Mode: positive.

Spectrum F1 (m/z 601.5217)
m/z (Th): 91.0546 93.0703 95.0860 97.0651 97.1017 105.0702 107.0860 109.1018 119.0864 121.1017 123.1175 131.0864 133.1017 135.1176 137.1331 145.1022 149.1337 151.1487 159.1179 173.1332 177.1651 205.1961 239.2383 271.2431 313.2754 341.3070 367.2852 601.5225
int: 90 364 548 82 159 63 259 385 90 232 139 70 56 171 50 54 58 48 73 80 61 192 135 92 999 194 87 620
ann: [C7H7+] [C7H9+] [C7H11+] [C6H9O+] [C7H13+] [C8H9+] [C8H11+] [C8H13+] [C9H11+] [C9H13+] [C9H15+] [C10H11+] [C10H13+] [C10H15+] [C10H17+] [C11H13+] [C11H17+] [C11H19+] [C12H15+] [C13H17+] [C13H21+] [C15H25+] [C16H31O+] [C20H31+] [C19H37O3+] [C21H41O3+] [C22H39O4+] [C39H69O4+ precursor]
What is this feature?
Ion formula probably C39H69O4+. RT = 1004 s

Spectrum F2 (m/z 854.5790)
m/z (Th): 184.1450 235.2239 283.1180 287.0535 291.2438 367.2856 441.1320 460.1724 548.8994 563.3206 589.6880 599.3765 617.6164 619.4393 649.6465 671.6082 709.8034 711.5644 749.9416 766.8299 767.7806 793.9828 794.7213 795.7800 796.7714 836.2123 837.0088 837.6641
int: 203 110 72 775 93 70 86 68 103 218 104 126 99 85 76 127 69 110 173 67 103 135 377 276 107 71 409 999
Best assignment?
Ion formula probably C43H85NO13P+. RT = 1010 s

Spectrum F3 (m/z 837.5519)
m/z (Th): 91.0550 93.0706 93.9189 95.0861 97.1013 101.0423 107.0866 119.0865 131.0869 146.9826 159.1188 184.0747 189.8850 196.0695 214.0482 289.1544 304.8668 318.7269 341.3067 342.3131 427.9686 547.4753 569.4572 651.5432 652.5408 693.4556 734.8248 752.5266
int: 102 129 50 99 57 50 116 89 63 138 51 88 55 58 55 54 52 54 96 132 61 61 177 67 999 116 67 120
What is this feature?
Ion formula probably C46H79NO10P+. What was isolated is the M+1 isotope of that ion. RT = 1013 s

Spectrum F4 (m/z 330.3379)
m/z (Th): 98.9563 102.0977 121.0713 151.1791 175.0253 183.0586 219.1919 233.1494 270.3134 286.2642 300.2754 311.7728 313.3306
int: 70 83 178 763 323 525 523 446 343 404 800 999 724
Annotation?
Ion formula probably C20H44NO2+. Some main peaks are unassigned, so the spectrum may be mixed. RT = 1014 s

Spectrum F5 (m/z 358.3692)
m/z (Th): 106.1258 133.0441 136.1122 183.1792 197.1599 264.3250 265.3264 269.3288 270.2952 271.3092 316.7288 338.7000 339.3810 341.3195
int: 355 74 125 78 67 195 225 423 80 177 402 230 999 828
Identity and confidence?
Ion formula probably C22H48NO2+. A better scan would help confirm this. RT = 1014 s

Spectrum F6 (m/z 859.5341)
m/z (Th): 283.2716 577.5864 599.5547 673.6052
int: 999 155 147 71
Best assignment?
Ion formula probably C43H81NaO13P+. A better scan would help confirm this. Some main peaks are unassigned, so the spectrum may be mixed. RT = 1020 s

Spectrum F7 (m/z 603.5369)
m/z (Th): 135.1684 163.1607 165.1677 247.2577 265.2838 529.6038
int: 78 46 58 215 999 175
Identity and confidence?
Ion formula probably C39H71O4+. Some main peaks are unassigned, so the spectrum may be mixed. RT = 1024 s

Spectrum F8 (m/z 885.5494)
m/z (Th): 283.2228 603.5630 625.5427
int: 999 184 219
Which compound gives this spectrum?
Ion formula probably C45H83NaO13P+. A better scan would help confirm this. RT = 1025 s

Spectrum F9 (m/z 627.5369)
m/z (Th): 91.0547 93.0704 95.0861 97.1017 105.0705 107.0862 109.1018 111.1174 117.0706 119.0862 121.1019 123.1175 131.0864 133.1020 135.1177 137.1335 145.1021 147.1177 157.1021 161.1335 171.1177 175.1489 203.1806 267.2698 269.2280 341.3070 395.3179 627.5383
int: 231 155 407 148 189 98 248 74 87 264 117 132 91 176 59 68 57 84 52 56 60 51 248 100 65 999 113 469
ann: [C7H7+] [C7H9+] [C7H11+] [C7H13+] [C8H9+] [C8H11+] [C8H13+] [C8H15+] [C9H9+] [C9H11+] [C9H13+] [C9H15+] [C10H11+] [C10H13+] [C10H15+] [C10H17+] [C11H13+] [C11H15+] [C12H13+] [C12H17+] [C13H15+] [C13H19+] [C15H23+] [C18H35O+] [C20H29+] [C21H41O3+] [C24H43O4+] [C41H71O4+ precursor]
What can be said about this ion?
Ion formula probably C41H71O4+. RT = 1028 s

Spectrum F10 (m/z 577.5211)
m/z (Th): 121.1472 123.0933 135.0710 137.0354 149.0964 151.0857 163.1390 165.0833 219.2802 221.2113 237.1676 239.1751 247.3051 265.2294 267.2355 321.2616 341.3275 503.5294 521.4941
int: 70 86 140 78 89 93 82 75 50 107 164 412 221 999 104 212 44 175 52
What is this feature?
Ion formula probably C37H69O4+. A better scan would help confirm this. Some main peaks are unassigned, so the spectrum may be mixed. RT = 1028 s

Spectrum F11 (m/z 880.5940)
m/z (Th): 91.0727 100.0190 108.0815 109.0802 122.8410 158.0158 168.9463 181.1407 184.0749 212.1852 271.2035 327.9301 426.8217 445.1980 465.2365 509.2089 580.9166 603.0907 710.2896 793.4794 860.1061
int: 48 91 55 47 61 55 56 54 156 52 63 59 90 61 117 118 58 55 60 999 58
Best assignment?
Ion formula probably C45H87NO13P+. A better scan would help confirm this. RT = 1028 s

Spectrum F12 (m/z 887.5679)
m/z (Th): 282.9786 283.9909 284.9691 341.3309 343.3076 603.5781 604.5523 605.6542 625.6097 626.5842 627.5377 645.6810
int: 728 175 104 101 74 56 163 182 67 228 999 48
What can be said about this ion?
Ion formula probably C47H84O13P+. A better scan would help confirm this. RT = 1030 s

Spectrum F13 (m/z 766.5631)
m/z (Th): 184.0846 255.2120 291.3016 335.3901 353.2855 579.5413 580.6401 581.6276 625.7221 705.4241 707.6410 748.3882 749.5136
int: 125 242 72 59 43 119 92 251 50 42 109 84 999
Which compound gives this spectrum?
Ion formula probably C40H81NO10P+. RT = 1035 s

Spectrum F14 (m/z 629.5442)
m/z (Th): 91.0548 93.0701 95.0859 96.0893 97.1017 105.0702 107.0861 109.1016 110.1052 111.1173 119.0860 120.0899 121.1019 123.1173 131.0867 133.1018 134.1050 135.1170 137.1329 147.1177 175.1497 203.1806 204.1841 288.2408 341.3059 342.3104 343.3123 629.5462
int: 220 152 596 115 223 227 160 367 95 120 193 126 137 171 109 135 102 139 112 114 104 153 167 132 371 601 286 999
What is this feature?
Small ions: 147.1177 C11H15+, 137.1329 C10H17+, 135.1170 C10H15+, 133.1018 C10H13+, 123.1173 C9H15+, 121.1019 C9H13+, 119.0860 C9H11+, 111.1173 C8H15+, 109.1016 C8H13+, 107.0861 C8H11+, 105.0702 C8H9+, 97.1017 C7H13+, 95.0859 C7H11+, 93.0701 C7H9+, 91.0548 C7H7+. No confident formula. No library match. RT = 1036 s

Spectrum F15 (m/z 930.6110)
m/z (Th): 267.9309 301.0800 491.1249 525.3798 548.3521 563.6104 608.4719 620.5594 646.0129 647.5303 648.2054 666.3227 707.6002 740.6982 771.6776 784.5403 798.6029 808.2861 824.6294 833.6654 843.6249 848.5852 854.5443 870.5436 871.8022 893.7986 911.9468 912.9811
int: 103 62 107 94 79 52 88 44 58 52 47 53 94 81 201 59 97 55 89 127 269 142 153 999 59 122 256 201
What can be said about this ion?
Ion formula probably C49H89NO13P+. A better scan would help confirm this. RT = 1047 s

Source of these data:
Species: Homo sapiens
Mass spectrometer: LTQ Orbitrap Velos
Study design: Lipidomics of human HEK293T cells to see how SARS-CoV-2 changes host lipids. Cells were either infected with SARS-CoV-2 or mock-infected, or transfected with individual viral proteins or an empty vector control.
This injection: strain: HEK293T; material: cells; treatment: viral protein NSP12 plasmid; time: 48 h
Project: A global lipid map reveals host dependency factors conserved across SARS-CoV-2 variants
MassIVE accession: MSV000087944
